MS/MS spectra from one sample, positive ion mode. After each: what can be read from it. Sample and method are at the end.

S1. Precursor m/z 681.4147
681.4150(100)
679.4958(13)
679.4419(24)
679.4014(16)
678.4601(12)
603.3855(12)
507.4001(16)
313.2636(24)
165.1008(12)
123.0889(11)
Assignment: The ion is C42H58NaO6+. A better scan would help confirm this. It comes off at 7.4 min.

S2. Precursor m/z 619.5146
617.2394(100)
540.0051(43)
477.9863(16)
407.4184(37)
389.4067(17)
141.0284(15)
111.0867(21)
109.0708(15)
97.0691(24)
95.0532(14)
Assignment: Fragments with one fitting formula: 141.0284 C5H5N2O3+. No formula scored well. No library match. It comes off at 7.4 min.

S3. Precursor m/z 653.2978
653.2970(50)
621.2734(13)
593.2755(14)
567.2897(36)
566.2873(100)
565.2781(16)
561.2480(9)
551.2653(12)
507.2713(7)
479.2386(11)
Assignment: Ion C37H41N4O7+, likely [M+H]+ of C37H40N4O7; structure open. It comes off at 7.7 min.

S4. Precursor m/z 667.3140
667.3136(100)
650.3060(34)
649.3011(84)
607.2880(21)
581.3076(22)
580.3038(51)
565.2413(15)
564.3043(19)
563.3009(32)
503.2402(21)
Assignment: Ion formula probably C38H43N4O7+. It comes off at 7.9 min.
Annotated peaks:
565.2413 = C33H33N4O5+
607.2880 = C36H39N4O5+ (C2H4O2 lost)
649.3011 = C38H41N4O6+ (H2O lost)
667.3136 = precursor

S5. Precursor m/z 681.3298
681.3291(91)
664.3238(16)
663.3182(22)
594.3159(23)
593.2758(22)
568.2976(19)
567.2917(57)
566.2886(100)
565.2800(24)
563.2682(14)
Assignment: Formula candidates: C31H54O14P+ 0.49. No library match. It comes off at 8.1 min.

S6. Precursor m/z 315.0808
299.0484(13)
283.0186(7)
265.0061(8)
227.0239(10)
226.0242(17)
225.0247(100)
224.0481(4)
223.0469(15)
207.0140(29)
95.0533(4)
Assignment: Likely metal adduct ion. It comes off at 8.4 min.

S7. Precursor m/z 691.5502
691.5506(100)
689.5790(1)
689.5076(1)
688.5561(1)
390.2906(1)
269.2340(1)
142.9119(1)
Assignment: Likely inorganic or metal-containing ion. A better scan would help confirm this. It comes off at 10.0 min.

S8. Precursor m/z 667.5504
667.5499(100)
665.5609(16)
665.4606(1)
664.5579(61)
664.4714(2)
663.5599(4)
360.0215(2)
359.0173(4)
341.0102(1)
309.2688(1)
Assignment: Likely inorganic or metal-containing ion. It comes off at 10.5 min.

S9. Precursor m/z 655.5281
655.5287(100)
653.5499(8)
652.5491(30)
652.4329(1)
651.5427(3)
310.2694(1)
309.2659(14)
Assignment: Likely inorganic or metal-containing ion. It comes off at 10.6 min.

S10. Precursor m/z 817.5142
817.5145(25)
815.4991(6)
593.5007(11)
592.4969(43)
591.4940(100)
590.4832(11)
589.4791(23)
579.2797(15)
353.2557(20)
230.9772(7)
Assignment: Ion formula probably C46H73O12+. Another ion of the same compound would help confirm this. It comes off at 12.2 min.
Annotated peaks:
353.2557 = C17H37O7+
579.2797 = C30H43O11+
817.5145 = precursor

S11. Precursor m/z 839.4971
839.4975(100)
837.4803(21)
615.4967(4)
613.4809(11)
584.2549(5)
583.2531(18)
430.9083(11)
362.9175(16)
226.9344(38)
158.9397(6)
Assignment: Ion formula probably C46H72NaO12+. A better scan would help confirm this. It comes off at 12.2 min.

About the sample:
Sample origin: Rivulariaceae (cyanobacteria)
MS platform: maXis
Preparation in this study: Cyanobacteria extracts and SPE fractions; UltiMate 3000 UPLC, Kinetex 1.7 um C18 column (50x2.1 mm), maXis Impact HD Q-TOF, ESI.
Method: C18 reversed phase LC-MS/MS, maXis Q-TOF, ESI
Dataset: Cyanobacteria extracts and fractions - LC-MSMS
Keywords: Rivulariaceae, Cyanobacteria
